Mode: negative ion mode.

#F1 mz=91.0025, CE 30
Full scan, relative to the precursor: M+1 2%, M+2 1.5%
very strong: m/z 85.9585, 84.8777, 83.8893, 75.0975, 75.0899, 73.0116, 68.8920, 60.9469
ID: Likely inorganic or metal-containing ion. Confidence 0.65. RT 429 s.

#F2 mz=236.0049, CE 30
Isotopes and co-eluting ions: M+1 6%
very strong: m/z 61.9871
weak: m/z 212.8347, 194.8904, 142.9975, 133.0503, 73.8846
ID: Formula candidates: C6H6NO9- (score 0.67, explains 63%); C7H10NO4S2- (score 0.32, explains 74%). RT 429 s.

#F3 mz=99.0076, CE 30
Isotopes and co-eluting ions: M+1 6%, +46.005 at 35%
very strong: m/z 71.0126 [C3H3O2- (loss of CO)]
strong: m/z 78.9644
medium: m/z 99.0076 [C4H3O3- precursor], 96.9750
ID: Likely formula C4H4O3 ([M-H]-, ion C4H3O3-). Confidence 0.73. RT 430 s.
Possible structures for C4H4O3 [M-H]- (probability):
  Succinic anhydride, O=C1CCC(=O)O1: 18%
  2-hydroxyfuran-3-one, O=C1C=COC1O: 3%
  other: 79%

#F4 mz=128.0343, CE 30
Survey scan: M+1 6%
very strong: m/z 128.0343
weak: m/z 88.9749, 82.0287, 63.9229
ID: The ion is C5H6NO3-. A better scan would help confirm this. RT 432 s.

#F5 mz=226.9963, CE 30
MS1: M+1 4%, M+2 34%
very strong: m/z 112.9869 [C4HO4-], 99.0077 [C4H3O3-]
strong: m/z 129.0184 [C5H5O4- (loss of CH3ClO3)], 111.0077 [C5H3O3-]
medium: m/z 226.9967 [C6H8ClO7- precursor], 173.0084 [C6H5O6- (loss of H3ClO)], 142.9973 [C5H3O5- (loss of CH5ClO2)], 85.0284 [C4H5O2-], 83.0129 [C4H3O2-], 71.0127 [C3H3O2-], 59.0123 [C2H3O2-], 57.0332 [C3H5O-]
ID: Likely formula C6H9ClO7 ([M-H]-, ion C6H8ClO7-). Confidence 0.81. RT 432 s.
Possible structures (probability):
  O=C1OC(C(O)CO)C2(O)OC12O as [M+Cl]-: 8%
  5-[(1S)-1,2-dihydroxyethyl]-4-hydroperoxyoxolane-2,3-dione, O=C1OC(C(O)CO)C(OO)C1=O as [M+Cl]-: 7%
  5-[(1S)-1,2-dihydroxyethyl]-3,3-dihydroxyoxolane-2,4-dione, O=C1OC(C(O)CO)C(=O)C1(O)O as [M+Cl]-: 6%
  O=C(O)C(O)C(O)C(Cl)C(O)C(=O)O as [M-H]- (in silico): 4%
  other: 75%

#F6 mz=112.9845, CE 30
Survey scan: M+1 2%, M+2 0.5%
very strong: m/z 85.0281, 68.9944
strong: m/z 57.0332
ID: The ion is C2F3O2-. Some main peaks are unassigned, so the spectrum may be mixed. RT 433 s.

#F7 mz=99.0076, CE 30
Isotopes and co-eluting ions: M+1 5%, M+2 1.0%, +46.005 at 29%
very strong: m/z 78.9645, 71.0126 [C3H3O2- (loss of CO)]
strong: m/z 96.9751
medium: m/z 99.0074 [C4H3O3- precursor]
weak: m/z 95.1331
ID: Likely formula C4H4O3 ([M-H]-, ion C4H3O3-). Confidence 0.73. RT 434 s.
Possible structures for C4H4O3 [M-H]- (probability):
  Succinic anhydride, O=C1CCC(=O)O1: 18%
  2-hydroxyfuran-3-one, O=C1C=COC1O: 3%
  other: 79%

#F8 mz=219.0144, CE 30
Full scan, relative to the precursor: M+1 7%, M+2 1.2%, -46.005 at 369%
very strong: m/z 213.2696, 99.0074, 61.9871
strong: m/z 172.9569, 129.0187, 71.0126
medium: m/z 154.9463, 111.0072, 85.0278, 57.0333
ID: The ion is C7H7O8-. Some main peaks are unassigned, so the spectrum may be mixed. RT 434 s.

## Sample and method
Sample origin: Arabidopsis thaliana
Instrument: Thermo Q Exactive HF hybrid Orbitrap
Sample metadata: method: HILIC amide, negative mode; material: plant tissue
Data set: Arabidopsis Nit1 knockout metabolomics
